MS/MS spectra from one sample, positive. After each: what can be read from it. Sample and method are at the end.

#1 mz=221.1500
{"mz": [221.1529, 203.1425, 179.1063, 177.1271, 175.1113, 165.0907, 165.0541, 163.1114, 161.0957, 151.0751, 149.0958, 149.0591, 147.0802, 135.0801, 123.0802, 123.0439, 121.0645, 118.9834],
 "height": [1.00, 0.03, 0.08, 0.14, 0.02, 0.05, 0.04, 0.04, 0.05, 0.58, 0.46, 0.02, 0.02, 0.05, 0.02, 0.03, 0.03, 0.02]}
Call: C14H21O2+; most likely C14H20O2 as [M+H]+. No structure assigned. Estimated probability 0.85. RT 806 s.
Peak assignments: 121.0645 C8H9O+; 123.0439 C7H7O2+; 135.0801 C9H11O+; 149.0958 C10H13O+; 151.0751 C9H11O2+; 161.0957 C11H13O+; 163.1114 C11H15O+; 165.0907 C10H13O2+; 177.1271 C12H17O+; 179.1063 C11H15O2+; 203.1425 C14H19O+; 221.1529 C14H21O2+ precursor

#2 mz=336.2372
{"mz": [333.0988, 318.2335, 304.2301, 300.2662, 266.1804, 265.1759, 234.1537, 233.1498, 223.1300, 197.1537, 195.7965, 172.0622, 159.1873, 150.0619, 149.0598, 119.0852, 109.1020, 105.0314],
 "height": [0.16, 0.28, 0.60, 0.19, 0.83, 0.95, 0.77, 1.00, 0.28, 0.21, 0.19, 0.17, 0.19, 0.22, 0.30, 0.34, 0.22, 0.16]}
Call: Low-mass fragments fit 119.0852 C9H11+, 109.1020 C8H13+. No formula scored well. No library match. RT 747 s.

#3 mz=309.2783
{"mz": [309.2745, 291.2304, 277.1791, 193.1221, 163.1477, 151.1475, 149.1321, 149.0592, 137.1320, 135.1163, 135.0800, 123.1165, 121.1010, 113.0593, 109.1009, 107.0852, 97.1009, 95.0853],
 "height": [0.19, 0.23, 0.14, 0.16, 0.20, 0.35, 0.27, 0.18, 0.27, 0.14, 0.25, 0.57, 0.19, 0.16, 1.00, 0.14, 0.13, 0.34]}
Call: C20H37O2+; most likely C20H36O2 as [M+H]+. No structure assigned. Estimated probability 0.85. RT 790 s.
Peak assignments: 95.0853 C7H11+; 97.1009 C7H13+; 107.0852 C8H11+; 109.1009 C8H13+; 113.0593 C6H9O2+; 121.1010 C9H13+; 123.1165 C9H15+; 135.0800 C9H11O+; 135.1163 C10H15+; 137.1320 C10H17+; 149.1321 C11H17+; 151.1475 C11H19+; 163.1477 C12H19+; 309.2745 C20H37O2+ precursor

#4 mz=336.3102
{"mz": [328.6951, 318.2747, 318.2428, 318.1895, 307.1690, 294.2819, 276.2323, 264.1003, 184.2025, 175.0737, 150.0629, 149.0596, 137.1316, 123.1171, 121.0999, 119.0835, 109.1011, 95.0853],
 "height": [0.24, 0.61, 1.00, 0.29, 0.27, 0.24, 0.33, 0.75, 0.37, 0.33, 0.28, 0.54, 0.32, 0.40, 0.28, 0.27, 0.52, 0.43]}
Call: Best ion formula, uncertain: C18H42NO4+. Another ion of the same compound would help confirm this. RT 816 s.

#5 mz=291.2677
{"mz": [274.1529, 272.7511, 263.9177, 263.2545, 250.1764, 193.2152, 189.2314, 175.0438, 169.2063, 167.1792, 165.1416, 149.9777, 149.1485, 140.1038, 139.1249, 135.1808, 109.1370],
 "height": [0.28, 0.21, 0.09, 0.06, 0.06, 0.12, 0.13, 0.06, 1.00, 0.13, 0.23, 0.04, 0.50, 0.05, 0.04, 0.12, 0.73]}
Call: Best ion formula, uncertain: C20H35O+. This scan alone may not settle the call. Much of the strong signal is not assigned to this ion. RT 810 s.

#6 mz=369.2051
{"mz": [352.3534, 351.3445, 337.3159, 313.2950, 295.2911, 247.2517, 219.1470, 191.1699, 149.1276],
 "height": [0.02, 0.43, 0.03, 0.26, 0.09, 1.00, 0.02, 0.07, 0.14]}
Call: Ion formula C23H29O4+; adduct and structure open. This scan alone may not settle the call. Much of the strong signal is not assigned to this ion. RT 819 s.

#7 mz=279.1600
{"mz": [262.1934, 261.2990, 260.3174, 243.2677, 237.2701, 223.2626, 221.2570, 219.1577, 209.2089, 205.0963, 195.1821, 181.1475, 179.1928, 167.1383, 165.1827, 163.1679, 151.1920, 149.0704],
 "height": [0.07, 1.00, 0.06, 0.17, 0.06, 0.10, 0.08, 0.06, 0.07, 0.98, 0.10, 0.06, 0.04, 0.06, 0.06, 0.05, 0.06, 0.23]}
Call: Best ion formula, uncertain: C16H23O4+. This scan alone may not settle the call. Much of the strong signal is not assigned to this ion. RT 810 s.

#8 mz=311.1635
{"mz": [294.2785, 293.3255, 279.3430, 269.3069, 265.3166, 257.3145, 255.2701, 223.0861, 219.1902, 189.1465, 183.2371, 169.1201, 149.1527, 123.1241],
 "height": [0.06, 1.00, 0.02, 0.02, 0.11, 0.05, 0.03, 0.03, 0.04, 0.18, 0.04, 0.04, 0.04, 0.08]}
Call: Ion formula C20H23O3+; adduct and structure open. This scan alone may not settle the call. Much of the strong signal is not assigned to this ion. RT 767 s.

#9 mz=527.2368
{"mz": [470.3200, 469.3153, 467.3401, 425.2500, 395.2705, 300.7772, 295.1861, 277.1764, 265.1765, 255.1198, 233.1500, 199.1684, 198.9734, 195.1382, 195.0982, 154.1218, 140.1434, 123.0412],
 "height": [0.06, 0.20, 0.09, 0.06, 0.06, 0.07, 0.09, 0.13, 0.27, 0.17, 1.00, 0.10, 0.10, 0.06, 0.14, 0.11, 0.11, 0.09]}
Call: Low-mass fragments fit 140.1434 C9H18N+. No formula scored well. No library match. RT 772 s.

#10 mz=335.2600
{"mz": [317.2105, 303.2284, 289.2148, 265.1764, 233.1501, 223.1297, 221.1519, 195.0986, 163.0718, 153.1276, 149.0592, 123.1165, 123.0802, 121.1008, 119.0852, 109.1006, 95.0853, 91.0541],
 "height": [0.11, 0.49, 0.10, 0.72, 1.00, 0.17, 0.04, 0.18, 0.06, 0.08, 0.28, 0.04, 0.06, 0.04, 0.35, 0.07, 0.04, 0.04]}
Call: Low-mass fragments fit 153.1276 C10H17O+, 119.0852 C9H11+, 109.1006 C8H13+. No formula scored well. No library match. RT 749 s.

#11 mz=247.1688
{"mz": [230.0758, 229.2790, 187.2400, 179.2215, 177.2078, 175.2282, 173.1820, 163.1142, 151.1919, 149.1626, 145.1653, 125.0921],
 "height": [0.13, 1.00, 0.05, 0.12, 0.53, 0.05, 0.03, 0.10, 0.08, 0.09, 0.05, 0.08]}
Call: Ion formula C16H23O2+; adduct and structure open. This scan alone may not settle the call. Much of the strong signal is not assigned to this ion. RT 764 s.

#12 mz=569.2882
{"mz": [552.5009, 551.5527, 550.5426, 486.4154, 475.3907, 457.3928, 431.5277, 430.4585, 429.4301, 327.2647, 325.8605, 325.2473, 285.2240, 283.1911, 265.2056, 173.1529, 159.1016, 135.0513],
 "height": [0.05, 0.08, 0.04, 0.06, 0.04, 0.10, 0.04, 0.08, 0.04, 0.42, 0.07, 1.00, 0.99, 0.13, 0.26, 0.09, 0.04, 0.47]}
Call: Best ion formula, uncertain: C36H41O6+. This scan alone may not settle the call. Much of the strong signal is not assigned to this ion. RT 799 s.

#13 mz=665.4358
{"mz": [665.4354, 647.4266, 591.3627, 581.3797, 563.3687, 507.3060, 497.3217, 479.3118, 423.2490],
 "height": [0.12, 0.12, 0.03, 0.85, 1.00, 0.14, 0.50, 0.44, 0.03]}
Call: Mass differences fit H2O to 647.4266. Candidate ion formulas, none certain: C34H66O10P+, score 0.51; C41H61O7+, score 0.25; C36H61N2O9+, score 0.20. The first would be C34H65O10P as [M+H]+. Assuming C34H66O10P+: peaks explained: 647.4266 C34H64O9P+, 581.3797 C29H58O9P+, 563.3687 C29H56O8P+, 507.3060 C25H48O8P+, 497.3217 C24H50O8P+, 479.3118 C24H48O7P+. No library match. RT 822 s.

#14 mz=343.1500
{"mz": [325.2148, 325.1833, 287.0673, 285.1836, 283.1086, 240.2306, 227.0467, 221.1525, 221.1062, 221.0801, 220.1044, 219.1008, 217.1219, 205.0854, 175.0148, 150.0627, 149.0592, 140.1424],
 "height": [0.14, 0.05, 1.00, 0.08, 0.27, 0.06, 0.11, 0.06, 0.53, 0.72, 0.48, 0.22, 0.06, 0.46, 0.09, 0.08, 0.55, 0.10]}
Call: Low-mass fragments fit 140.1424 C9H18N+. No formula scored well. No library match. RT 753 s.

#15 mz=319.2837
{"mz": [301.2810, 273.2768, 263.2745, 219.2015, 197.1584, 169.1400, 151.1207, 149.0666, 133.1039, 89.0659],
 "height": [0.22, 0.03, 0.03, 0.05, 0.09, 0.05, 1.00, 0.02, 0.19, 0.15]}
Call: Ion formula C18H39O4+; adduct and structure open. This scan alone may not settle the call. Much of the strong signal is not assigned to this ion. RT 816 s.

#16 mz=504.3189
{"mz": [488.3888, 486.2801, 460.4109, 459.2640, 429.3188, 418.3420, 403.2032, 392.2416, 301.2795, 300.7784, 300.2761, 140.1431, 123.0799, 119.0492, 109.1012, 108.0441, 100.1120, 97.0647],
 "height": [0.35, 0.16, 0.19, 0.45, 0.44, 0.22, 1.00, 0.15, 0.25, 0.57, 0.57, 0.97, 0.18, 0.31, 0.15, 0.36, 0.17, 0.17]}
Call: Mass differences fit C2H7N to 459.2640. Low-mass fragments fit 140.1431 C9H18N+, 109.1012 C8H13+, 100.1120 C6H14N+. No formula scored well. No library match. RT 759 s.

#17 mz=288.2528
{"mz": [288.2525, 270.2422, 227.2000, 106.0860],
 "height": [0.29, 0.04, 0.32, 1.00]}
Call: Likely Lauryl diethanolamide, CCCCCCCCCCCC(=O)N(CCO)CCO or a close isomer (C16H33NO3, [M+H]+). Class: Fatty Acyls. Estimated probability 0.87. RT 766 s.
Peak assignments: 106.0860 C4H12NO2+; 227.2000 C14H27O2+; 270.2422 C16H32NO2+; 288.2525 C16H34NO3+ precursor
Possible structures for C16H33NO3 [M+H]+ (probability): Lauryl diethanolamide, CCCCCCCCCCCC(=O)N(CCO)CCO 0.87; not listed 0.13

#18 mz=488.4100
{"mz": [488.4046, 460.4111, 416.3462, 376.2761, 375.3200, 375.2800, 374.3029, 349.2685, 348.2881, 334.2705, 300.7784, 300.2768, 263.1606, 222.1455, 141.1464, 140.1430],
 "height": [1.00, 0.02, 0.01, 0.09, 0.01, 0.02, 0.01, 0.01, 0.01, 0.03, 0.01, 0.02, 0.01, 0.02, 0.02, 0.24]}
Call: Low-mass fragments fit 140.1430 C9H18N+. Candidate ion formulas, none certain: C31H54NO3+, score 0.42. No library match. RT 771 s.

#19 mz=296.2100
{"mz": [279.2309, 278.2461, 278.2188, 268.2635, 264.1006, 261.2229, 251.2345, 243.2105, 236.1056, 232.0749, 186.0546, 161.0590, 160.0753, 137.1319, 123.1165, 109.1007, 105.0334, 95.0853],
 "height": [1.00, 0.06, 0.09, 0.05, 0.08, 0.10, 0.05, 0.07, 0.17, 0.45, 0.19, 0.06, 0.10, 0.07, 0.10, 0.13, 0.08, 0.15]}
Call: Low-mass fragments fit 137.1319 C10H17+, 123.1165 C9H15+, 109.1007 C8H13+, 95.0853 C7H11+. No formula scored well. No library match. RT 757 s.

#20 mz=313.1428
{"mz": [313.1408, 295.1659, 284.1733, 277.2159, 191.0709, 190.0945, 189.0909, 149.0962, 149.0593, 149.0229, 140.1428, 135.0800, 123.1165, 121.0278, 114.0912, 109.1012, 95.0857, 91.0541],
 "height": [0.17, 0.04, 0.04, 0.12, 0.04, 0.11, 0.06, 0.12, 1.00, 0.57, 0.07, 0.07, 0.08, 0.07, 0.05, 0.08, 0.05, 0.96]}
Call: Tentatively Benzyl butyl phthalate, CCCCOC(=O)c1ccccc1C(=O)OCc1ccccc1 or a related isomer (C19H20O4, [M+H]+). Class: Benzene and substituted derivatives. Estimated probability 0.70. RT 808 s.
Peak assignments: 91.0541 C7H7+; 95.0857 C7H11+; 109.1012 C8H13+; 121.0278 C7H5O2+; 123.1165 C9H15+; 135.0800 C9H11O+; 149.0229 C8H5O3+; 149.0593 C9H9O2+; 149.0962 C10H13O+; 189.0909 C12H13O2+; 191.0709 C11H11O3+; 313.1408 C19H21O4+ precursor
Possible structures for C19H20O4 [M+H]+ (probability): Benzyl butyl phthalate, CCCCOC(=O)c1ccccc1C(=O)OCc1ccccc1 0.70; not listed 0.30

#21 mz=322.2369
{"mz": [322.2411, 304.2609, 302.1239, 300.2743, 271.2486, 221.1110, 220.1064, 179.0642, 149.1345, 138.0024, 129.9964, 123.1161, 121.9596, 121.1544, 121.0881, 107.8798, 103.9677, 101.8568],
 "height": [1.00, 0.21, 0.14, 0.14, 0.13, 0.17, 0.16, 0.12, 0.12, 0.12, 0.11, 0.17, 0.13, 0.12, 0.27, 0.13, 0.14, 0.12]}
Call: Best ion formula, uncertain: C19H32NO3+. RT 756 s.

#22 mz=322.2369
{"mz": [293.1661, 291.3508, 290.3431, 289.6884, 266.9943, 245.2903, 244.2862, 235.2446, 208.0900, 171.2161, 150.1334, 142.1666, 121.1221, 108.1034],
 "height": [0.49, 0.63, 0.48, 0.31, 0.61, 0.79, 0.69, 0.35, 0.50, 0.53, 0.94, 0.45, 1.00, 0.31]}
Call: Best ion formula, uncertain: C19H32NO3+. Much of the strong signal is not assigned to this ion. RT 756 s.

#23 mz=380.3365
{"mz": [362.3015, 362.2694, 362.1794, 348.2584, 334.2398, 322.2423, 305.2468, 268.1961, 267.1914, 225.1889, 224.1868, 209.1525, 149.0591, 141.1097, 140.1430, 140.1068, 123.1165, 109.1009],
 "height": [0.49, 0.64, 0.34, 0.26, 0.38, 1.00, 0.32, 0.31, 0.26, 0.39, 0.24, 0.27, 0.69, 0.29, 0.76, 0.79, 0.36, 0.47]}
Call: Best ion formula, uncertain: C20H46NO5+. Another ion of the same compound would help confirm this. RT 750 s.

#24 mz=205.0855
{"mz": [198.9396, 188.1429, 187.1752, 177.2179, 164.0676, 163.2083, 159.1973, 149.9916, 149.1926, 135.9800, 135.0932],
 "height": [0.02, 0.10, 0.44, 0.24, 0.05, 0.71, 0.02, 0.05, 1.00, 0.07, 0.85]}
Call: Best ion formula, uncertain: C12H13O3+. This scan alone may not settle the call. Much of the strong signal is not assigned to this ion. RT 814 s.

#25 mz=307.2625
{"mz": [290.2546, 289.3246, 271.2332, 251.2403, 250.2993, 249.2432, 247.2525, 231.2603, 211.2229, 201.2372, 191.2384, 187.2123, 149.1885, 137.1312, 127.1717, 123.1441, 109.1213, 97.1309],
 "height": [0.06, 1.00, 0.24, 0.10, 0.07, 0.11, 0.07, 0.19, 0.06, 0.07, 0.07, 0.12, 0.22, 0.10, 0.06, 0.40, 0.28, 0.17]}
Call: Ion formula C20H35O2+; adduct and structure open. This scan alone may not settle the call. Much of the strong signal is not assigned to this ion. RT 778 s.

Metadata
Organism or sample type: Homo sapiens
Mass spectrometer: LTQ Orbitrap Velos
Method: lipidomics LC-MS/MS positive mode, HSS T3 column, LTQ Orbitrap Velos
Treatment: icMERS-CoV infection
Material: primary human airway epithelial cells
Time: 24 h
Title: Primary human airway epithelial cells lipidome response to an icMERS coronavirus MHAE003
